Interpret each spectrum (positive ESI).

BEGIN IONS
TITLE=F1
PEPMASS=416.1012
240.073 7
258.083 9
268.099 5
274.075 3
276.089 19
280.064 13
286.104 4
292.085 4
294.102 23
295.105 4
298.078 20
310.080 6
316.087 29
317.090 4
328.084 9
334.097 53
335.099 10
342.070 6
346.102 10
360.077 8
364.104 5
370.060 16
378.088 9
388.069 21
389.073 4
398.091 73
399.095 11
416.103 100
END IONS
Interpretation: Neutral losses: H2O to 398.091, C2H4 to 388.069, C2H6O to 370.060. No confident formula. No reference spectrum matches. It comes off at 340 s.

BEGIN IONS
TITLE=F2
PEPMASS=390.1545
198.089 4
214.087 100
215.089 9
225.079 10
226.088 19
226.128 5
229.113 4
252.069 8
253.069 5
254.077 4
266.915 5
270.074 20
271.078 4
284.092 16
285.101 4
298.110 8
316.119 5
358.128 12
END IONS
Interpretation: Likely formula C20H23NO7 ([M+H]+, ion C20H24NO7+). (p = 0.71). It comes off at 187 s.
Assigned peaks: 214.087 = C13H12NO2+ loss of C7H12O5; 270.074 = C12H14O7+•; 284.092 = C16H14NO4+ loss of C4H10O3; 316.119 = C17H18NO5+ loss of C3H6O2; 358.128 = C19H20NO6+ loss of CH4O

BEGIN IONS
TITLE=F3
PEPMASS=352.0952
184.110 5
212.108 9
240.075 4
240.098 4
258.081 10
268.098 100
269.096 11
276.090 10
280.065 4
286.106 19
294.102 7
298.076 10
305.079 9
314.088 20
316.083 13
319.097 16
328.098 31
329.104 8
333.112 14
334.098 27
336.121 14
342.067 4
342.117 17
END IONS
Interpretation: Likely Coumarin 314, CCOC(=O)c1cc2cc3c4c(c2oc1=O)CCCN4CCC3 (C18H19NO4, [M+K]+). It comes off at 341 s.

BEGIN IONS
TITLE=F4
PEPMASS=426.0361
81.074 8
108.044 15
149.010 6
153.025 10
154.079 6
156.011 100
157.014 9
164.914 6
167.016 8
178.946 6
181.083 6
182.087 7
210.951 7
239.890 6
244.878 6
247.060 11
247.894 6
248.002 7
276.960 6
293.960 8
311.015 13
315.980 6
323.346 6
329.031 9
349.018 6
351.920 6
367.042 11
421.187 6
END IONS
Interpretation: Likely formula C15H15N5O4S3 ([M+H]+, ion C15H16N5O4S3+). A better scan would help confirm this. (p = 0.78). It comes off at 235 s.
Candidates for C15H15N5O4S3 [M+H]+, with the chance of each: Cc1nnc(NS(=O)(=O)c2ccc(NS(=O)(=O)c3ccc(N)cc3)cc2)s1 (in silico): 0.16; not listed: 0.84
Assigned peaks: 108.044 = C6H6NO+; 156.011 = C6H6NO2S+; 167.016 = C8H7O2S+; 311.015 = C12H11N2O4S2+ loss of C3H5N3S; 367.042 = C13H13N5O4S2+•

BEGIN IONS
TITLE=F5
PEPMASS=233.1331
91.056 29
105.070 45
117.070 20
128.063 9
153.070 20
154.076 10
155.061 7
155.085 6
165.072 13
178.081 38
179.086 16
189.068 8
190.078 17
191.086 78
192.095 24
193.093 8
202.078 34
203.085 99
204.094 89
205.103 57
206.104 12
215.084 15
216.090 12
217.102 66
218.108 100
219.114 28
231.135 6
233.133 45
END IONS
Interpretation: The ion is C18H17+. Likely class: Dibenzocycloheptenes. (p = 1.00). It comes off at 278 s.
Assigned peaks: 105.070 = C8H9+ loss of C10H8; 117.070 = C9H9+ loss of C9H8; 153.070 = C12H9+ loss of C6H8; 155.085 = C12H11+ loss of C6H6; 190.078 = C15H10+•; 191.086 = C15H11+ loss of C3H6; 203.085 = C16H11+ loss of C2H6; 204.094 = C16H12+•; 217.102 = C17H13+ loss of CH4; 233.133 = C18H17+ precursor

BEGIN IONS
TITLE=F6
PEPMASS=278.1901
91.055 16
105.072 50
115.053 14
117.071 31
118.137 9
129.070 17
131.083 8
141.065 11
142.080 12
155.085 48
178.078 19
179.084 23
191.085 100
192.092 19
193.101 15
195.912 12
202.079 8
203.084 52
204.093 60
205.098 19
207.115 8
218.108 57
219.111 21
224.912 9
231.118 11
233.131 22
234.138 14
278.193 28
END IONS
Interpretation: Candidate ion formulas, none certain: C20H24N+ (42% of fragment height). Top candidate: [M+H]+ of C20H23N. Under C20H24N+: peaks explained: 193.101 C15H13+, 191.085 C15H11+, 155.085 C12H11+, 129.070 C10H9+. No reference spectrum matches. It comes off at 309 s.

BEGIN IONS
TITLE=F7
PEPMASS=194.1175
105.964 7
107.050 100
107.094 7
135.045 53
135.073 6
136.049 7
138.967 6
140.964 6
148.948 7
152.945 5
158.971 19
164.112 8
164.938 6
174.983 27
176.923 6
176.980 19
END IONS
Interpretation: Tentative composition C11H16NO2+. (p = 0.84). It comes off at 15 s.
Assigned peaks: 107.050 = C7H7O+ loss of C4H9NO; 135.045 = C8H7O2+ loss of C3H9N

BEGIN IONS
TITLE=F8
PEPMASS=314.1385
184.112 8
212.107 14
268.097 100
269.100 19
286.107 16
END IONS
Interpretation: [M+H]+ of C18H19NO4; best candidate, uncertain: Coumarin 314, CCOC(=O)c1cc2cc3c4c(c2oc1=O)CCCN4CCC3. Likely class: Coumarins and derivatives. (p = 0.60). It comes off at 333 s.
Candidates for C18H19NO4 [M+H]+, with the chance of each: Coumarin 314, CCOC(=O)c1cc2cc3c4c(c2oc1=O)CCCN4CCC3: 0.60; not listed: 0.40
Assigned peaks: 184.112 = C13H14N+ loss of C5H6O4; 212.107 = C14H14NO+ loss of C4H6O3; 268.097 = C16H14NO3+ loss of C2H6O; 286.107 = C16H16NO4+ loss of C2H4

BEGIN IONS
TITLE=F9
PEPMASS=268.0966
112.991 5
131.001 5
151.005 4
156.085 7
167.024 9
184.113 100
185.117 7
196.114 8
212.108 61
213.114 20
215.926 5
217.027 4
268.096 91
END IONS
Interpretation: The ion is C16H14NO3+. Likely class: Coumarins and derivatives. A better scan would help confirm this. (p = 0.95). It comes off at 309 s.
Candidates for C16H15NO4 [M+H-H2O]+, with the chance of each: Coumarin 343, O=C(O)c1cc2cc3c4c(c2oc1=O)CCCN4CCC3: 0.30; not listed: 0.70
Assigned peaks: 184.113 = C13H14N+ loss of C3O3; 268.096 = C16H14NO3+ precursor

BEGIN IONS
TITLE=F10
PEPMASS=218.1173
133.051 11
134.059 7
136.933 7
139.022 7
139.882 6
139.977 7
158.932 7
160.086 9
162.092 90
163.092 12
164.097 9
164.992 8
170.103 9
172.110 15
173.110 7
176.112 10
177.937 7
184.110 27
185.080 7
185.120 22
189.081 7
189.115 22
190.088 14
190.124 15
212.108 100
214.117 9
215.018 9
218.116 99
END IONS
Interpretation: Neutral losses: CO to 190.124. No confident formula. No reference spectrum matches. It comes off at 343 s.

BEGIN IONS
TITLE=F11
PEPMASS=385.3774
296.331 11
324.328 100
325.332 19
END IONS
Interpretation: Likely formula C23H48N2O2 ([M+H]+, ion C23H49N2O2+). (p = 0.71). It comes off at 713 s.
Candidates for C23H48N2O2 [M+H]+, with the chance of each: N,N-dimethyl-3-(octadecanoylamino)propan-1-amine oxide, CCCCCCCCCCCCCCCCCC(=O)NCCC[N+](C)(C)[O-]: 0.49; not listed: 0.51
Assigned peaks: 296.331 = C20H42N+ loss of C3H7NO2; 324.328 = C21H42NO+ loss of C2H7NO

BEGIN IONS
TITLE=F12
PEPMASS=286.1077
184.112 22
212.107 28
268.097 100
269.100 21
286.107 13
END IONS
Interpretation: Likely Coumarin 343, O=C(O)c1cc2cc3c4c(c2oc1=O)CCCN4CCC3 (C16H15NO4, [M+H]+). (p = 0.81). It comes off at 339 s.
Candidates for C16H15NO4 [M+H]+, with the chance of each: Coumarin 343, O=C(O)c1cc2cc3c4c(c2oc1=O)CCCN4CCC3: 0.81; not listed: 0.19
Assigned peaks: 184.112 = C13H14N+ loss of C3H2O4; 212.107 = C14H14NO+ loss of C2H2O3; 268.097 = C16H14NO3+ loss of H2O; 286.107 = C16H16NO4+ precursor

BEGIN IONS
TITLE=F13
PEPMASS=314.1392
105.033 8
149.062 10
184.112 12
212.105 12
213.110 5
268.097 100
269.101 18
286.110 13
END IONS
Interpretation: Likely Coumarin 314, CCOC(=O)c1cc2cc3c4c(c2oc1=O)CCCN4CCC3 (C18H19NO4, [M+H]+). Likely class: Coumarins and derivatives. A better scan would help confirm this. (p = 0.80). It comes off at 365 s.
Candidates for C18H19NO4 [M+H]+, with the chance of each: Coumarin 314, CCOC(=O)c1cc2cc3c4c(c2oc1=O)CCCN4CCC3: 0.80; not listed: 0.20
Assigned peaks: 105.033 = C7H5O+; 184.112 = C13H14N+ loss of C5H6O4; 212.105 = C11H16O4+•; 268.097 = C16H14NO3+ loss of C2H6O

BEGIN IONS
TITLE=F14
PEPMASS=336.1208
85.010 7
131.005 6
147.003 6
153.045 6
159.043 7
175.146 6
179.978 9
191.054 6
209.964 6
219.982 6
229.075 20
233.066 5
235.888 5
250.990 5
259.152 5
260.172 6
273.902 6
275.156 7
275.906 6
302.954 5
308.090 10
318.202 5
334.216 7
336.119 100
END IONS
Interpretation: The ion is C18H19NNaO4+. Another ion of the same compound would help confirm this. It comes off at 362 s.

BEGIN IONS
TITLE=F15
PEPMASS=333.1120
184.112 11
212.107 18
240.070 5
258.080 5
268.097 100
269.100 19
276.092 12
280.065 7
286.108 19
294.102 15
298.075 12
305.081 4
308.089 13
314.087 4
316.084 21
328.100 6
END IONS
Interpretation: Reads as metal adduct ion. (p = 0.62). It comes off at 336 s.

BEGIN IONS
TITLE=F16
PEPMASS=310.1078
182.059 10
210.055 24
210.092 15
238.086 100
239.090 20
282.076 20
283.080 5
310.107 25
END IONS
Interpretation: Tentative composition C18H16NO4+. (p = 0.58). It comes off at 165 s.
Assigned peaks: 210.055 = C13H8NO2+ loss of C5H8O2; 210.092 = C14H12NO+ loss of C4H4O3; 238.086 = C15H12NO2+ loss of C3H4O2; 282.076 = C16H12NO4+ loss of C2H4; 310.107 = C18H16NO4+ precursor

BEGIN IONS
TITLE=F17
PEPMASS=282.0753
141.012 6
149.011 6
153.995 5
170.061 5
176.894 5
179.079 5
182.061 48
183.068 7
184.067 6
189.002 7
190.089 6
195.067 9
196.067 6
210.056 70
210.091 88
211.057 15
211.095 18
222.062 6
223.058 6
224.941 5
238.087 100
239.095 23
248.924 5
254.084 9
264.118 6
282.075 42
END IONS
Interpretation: Likely formula C16H11NO4 ([M+H]+, ion C16H12NO4+). (p = 0.75). It comes off at 32 s.
Assigned peaks: 170.061 = C11H8NO+ loss of C5H4O3; 182.061 = C12H8NO+ loss of C4H4O3; 210.056 = C13H8NO2+ loss of C3H4O2; 210.091 = C14H12NO+ loss of C2O3; 238.087 = C15H12NO2+ loss of CO2; 282.075 = C16H12NO4+ precursor

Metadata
Organism listed for the study: Homo sapiens
Mass spectrometer: maXis
MassIVE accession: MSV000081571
